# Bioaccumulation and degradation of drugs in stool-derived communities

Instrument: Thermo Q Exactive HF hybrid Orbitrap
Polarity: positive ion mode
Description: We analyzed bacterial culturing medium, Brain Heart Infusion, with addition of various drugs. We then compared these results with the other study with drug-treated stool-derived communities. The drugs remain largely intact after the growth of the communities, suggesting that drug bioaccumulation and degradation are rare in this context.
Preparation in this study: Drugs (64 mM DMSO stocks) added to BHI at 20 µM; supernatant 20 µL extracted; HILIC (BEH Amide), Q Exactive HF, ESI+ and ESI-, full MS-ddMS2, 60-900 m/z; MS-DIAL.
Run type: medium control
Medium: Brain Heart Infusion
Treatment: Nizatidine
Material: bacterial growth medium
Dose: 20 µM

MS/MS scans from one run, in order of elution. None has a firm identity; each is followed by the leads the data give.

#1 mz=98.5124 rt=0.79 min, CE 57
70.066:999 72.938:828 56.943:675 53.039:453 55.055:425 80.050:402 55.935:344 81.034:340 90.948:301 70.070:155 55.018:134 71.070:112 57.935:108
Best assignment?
Formula: undetermined. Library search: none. The spectrum may be mixed.

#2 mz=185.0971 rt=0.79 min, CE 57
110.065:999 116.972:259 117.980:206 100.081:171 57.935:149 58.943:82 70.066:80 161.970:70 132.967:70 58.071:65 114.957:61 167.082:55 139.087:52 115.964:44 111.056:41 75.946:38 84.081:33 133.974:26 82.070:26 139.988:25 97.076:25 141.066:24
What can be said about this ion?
Precursor loses C2H5NO2 to 110.065. Formula: undetermined. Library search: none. The spectrum may be mixed.

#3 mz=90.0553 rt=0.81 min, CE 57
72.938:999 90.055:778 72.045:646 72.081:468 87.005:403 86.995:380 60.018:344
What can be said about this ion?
C3H8NO2+; most likely C3H7NO2 as [M+H]+. No structure assigned. Much of the strong signal is not assigned to this ion.

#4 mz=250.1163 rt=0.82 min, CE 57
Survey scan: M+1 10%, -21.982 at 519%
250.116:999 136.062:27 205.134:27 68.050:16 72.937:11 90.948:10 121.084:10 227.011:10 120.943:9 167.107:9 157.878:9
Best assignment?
Ion formula C10H17N3NaO3+; adduct and structure open. This ion alone may not settle the call.

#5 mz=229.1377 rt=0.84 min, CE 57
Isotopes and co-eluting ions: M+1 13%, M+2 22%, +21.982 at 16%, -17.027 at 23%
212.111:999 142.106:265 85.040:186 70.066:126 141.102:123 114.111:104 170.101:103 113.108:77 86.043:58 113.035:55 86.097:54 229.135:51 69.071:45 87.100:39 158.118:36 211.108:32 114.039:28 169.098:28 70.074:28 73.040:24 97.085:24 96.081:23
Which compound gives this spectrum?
Ion formula C10H18N3O3+; adduct and structure open. What was isolated is the M+1 isotope of that ion.

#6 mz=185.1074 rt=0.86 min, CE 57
105.070:999[C8H9+ (C4H4N2 lost)] 70.066:628[C4H8N+] 60.045:162 116.972:148 79.055:131[C6H7+] 117.980:103 103.055:97[C8H7+ (C4H6N2 lost)] 110.065:96 98.060:92 157.097:76 95.050:74 185.108:73[C12H13N2+ (precursor)] 57.935:69 125.071:63 167.082:52 137.071:47 139.087:43 132.967:40 58.943:40 161.970:38 114.957:34 53.039:31
What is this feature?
[M]+ of C12H13N2; a weak lead is 1-[(3-methylphenyl)methyl]pyrazin-1-ium, Cc1cccc(C[n+]2ccncc2)c1 or something close to it. The spectrum may be mixed.
Chance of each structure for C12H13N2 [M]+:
- 1-[(3-methylphenyl)methyl]pyrazin-1-ium, Cc1cccc(C[n+]2ccncc2)c1, p=43%
- 1-[(4-methylphenyl)methyl]pyrazin-1-ium, Cc1ccc(C[n+]2ccncc2)cc1, p=14%
- 1-[(2-methylphenyl)methyl]pyrazin-1-ium, Cc1ccccc1C[n+]1ccncc1, p=7%
- 1-(2-phenylethyl)pyrazin-1-ium, c1ccc(CC[n+]2ccncc2)cc1, p=4%
- not listed, p=32%

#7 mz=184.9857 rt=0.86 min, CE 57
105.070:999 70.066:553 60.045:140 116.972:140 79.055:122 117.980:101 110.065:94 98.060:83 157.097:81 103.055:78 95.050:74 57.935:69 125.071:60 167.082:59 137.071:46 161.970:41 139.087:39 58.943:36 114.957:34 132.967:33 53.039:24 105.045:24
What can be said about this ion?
Likely inorganic or metal-containing ion. A better scan would help confirm this. The spectrum may be mixed.

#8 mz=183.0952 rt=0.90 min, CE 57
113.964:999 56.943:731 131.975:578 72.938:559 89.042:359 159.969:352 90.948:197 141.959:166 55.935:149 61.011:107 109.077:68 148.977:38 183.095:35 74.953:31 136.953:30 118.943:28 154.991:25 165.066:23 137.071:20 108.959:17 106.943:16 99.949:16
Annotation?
Likely inorganic or metal-containing ion. The spectrum may be mixed.
